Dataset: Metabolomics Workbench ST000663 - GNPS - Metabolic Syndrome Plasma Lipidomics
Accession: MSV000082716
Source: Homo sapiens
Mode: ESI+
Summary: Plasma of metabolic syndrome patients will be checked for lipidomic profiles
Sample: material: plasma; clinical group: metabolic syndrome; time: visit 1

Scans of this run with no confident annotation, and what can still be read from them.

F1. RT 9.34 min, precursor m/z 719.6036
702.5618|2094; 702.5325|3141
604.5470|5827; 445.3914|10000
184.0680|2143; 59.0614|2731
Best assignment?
Ion formula probably C40H84N2O6P+. (p = 0.61).
Annotated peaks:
- 59.0614 C2H7N2+

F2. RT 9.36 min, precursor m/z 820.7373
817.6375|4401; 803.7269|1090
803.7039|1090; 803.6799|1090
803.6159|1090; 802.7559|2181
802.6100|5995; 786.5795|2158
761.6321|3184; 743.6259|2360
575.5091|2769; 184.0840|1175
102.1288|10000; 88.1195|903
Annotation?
The ion is C51H98NO6+.

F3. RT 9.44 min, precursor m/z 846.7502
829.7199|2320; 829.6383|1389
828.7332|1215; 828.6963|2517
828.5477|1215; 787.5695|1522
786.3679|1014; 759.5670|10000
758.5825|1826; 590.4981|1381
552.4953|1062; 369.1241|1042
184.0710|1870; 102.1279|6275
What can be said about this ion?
Ion formula probably C53H100NO6+.

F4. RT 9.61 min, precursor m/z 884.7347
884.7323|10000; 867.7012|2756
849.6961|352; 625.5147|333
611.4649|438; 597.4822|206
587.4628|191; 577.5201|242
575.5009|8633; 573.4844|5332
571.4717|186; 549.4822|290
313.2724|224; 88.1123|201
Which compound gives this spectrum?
Ion formula probably C55H98NO7+.
Annotated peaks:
- 573.4844 C37H65O4+
- 575.5009 C37H67O4+
- 611.4649 C39H63O5+
- 849.6961 C55H93O6+
- 884.7323 precursor

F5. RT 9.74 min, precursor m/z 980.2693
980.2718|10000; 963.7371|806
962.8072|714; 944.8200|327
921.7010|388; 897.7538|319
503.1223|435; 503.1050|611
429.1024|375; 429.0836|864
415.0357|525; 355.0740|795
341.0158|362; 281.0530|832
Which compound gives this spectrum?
Likely siloxane background ion. A better scan would help confirm this. (p = 0.93)

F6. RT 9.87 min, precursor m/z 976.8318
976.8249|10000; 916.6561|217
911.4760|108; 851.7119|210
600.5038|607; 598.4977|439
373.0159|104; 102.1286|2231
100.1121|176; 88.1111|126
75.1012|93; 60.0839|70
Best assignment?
Low-mass fragments fit 102.1286 C6H16N+, 100.1121 C6H14N+, 88.1111 C5H14N+. No formula scored well. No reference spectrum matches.

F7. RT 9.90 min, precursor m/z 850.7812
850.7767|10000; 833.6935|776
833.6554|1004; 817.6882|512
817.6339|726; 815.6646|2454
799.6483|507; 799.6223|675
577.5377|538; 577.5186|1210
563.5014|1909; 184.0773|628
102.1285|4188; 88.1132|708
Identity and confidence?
Low-mass fragments fit 102.1285 C6H16N+, 88.1132 C5H14N+. No formula scored well. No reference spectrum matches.

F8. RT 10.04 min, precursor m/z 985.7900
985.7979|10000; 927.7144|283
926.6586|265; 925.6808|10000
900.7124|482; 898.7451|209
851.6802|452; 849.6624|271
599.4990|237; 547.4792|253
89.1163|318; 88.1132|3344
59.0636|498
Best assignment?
Ion formula probably C63H105N2O6+. Another ion of the same compound would help confirm this.

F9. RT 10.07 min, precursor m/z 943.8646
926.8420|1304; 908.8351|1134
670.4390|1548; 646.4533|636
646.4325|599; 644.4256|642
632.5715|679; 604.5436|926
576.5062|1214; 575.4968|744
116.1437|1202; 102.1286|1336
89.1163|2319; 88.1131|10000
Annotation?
Mass differences fit NH3 to 926.8420, H2O + NH3 to 908.8351. Low-mass fragments fit 116.1437 C7H18N+, 102.1286 C6H16N+, 88.1131 C5H14N+. No formula scored well. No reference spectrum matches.

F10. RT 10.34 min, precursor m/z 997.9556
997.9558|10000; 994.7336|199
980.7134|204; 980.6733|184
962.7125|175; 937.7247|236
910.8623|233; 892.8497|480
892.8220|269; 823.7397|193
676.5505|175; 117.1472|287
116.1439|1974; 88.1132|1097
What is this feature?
Low-mass fragments fit 116.1439 C7H18N+, 88.1132 C5H14N+. No formula scored well. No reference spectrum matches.

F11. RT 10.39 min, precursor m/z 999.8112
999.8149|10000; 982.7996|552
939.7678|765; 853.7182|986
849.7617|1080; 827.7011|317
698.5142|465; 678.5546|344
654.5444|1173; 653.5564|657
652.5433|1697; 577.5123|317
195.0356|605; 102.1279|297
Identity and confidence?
Ion formula probably C65H108NO6+. Likely class: Glycerolipids. What was isolated is the M+1 isotope of that ion. (p = 0.82)

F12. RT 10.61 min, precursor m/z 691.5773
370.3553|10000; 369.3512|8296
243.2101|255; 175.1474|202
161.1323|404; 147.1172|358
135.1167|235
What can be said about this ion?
Candidate ion formulas, none certain: C45H75N2O3+ 0.08. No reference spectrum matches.

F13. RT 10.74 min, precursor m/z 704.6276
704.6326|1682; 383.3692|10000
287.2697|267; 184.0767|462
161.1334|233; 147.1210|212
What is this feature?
[M+NH4]+ of C48H78O2; a weak lead is CCCCCC=CCC=CCC=CCCCCCCC(=O)OC1CCC2(C)C(=CCC3C2CCC2(C)C(C(C)C=CC(C)C(C)C)CCC32)C1 or something close to it. Likely class: Steroids and steroid derivatives. (p = 0.64).
Possible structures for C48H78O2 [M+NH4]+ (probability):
- CCCCCC=CCC=CCC=CCCCCCCC(=O)OC1CCC2(C)C(=CCC3C2CCC2(C)C(C(C)C=CC(C)C(C)C)CCC32)C1 (0.64)
- not listed (0.36)
Annotated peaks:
- 184.0767 C12H10NO+
- 383.3692 C28H47+
- 704.6326 precursor

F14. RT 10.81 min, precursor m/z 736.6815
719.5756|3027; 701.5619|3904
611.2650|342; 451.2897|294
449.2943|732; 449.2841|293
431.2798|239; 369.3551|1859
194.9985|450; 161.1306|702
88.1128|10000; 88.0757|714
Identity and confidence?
Low-mass fragments fit 88.1128 C5H14N+, 88.0757 C4H10NO+. No formula scored well. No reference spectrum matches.

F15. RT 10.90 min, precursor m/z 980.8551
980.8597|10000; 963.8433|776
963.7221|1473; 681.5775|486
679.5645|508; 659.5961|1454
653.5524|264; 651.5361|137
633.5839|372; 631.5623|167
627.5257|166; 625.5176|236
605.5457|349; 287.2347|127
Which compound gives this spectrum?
The ion is C63H114NO6+. (p = 0.92).
Annotated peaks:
- 625.5176 C41H69O4+
- 627.5257 C40H69NO4+•
- 631.5623 C41H75O4+
- 633.5839 C41H77O4+
- 651.5361 C43H71O4+
- 653.5524 C43H73O4+
- 659.5961 C43H79O4+
- 679.5645 C45H75O4+
- 681.5775 C45H77O4+
- 963.8433 C63H111O6+
- 980.8597 precursor

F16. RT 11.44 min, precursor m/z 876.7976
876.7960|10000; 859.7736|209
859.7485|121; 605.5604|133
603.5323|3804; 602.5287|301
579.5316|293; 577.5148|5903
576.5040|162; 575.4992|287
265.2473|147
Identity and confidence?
The ion is C55H104NO6+. What was isolated is the M+2 isotope of that ion.

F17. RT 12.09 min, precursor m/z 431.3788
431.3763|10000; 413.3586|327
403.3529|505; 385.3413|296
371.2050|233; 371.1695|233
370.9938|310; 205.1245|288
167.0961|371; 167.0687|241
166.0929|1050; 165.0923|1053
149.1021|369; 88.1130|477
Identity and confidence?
Low-mass fragments fit 165.0923 C10H13O2+, 88.1130 C5H14N+. No formula scored well. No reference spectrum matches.

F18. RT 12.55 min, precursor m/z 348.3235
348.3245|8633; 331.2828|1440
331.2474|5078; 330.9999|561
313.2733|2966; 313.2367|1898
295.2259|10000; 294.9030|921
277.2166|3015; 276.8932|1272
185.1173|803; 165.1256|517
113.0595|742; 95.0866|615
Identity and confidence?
Low-mass fragments fit 95.0866 C7H11+. No formula scored well. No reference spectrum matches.

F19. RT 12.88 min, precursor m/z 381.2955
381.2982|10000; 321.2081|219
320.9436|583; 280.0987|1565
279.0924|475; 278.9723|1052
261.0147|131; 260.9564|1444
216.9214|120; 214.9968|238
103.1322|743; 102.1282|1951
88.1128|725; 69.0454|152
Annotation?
Low-mass fragments fit 102.1282 C6H16N+, 88.1128 C5H14N+, 69.0454 C3H5N2+. No formula scored well. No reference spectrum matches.

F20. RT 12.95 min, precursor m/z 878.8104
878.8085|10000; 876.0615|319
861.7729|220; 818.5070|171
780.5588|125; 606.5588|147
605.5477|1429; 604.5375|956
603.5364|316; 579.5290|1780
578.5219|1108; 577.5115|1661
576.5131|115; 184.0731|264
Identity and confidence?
Ion formula probably C55H106NO6+. What was isolated is the M+2 isotope of that ion.

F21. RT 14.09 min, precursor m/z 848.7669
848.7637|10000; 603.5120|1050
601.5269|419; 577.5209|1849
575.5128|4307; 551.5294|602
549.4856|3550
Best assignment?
Ion formula probably C53H102NO6+. A better scan would help confirm this. (p = 0.85).
Annotated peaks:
- 549.4856 C35H65O4+
- 577.5209 C37H69O4+
- 848.7637 precursor

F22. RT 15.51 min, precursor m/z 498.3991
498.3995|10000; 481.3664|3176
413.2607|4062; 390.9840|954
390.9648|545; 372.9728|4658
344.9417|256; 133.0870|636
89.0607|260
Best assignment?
Ion formula probably C25H56NO8+. This spectrum alone may not be enough to confirm it.

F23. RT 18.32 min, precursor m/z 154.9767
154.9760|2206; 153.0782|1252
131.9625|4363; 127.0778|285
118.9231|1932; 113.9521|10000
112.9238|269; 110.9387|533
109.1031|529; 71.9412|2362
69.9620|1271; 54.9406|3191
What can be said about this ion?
Likely inorganic or metal-containing ion. (p = 0.80)
